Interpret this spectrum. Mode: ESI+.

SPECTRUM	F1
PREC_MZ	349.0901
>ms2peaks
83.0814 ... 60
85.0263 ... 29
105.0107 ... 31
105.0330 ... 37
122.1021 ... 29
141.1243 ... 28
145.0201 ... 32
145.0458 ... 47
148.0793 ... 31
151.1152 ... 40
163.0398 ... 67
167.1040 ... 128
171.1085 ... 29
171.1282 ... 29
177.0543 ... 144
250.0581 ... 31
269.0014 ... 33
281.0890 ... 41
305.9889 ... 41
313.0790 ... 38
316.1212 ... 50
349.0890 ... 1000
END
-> Ion formula probably C15H18NaO8+. This ion alone may not settle the call. RT 94 s.

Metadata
Organism or sample type: Citrus sinensis
Acquired on: maXis 4G
Preparation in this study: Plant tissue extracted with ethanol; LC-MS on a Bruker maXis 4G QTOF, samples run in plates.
Sample metadata: strain: Parson Brown; genotype: rootstock: Sour Orange; hlb disease rating: 1.5; health: Survivor; material: Budwood
Data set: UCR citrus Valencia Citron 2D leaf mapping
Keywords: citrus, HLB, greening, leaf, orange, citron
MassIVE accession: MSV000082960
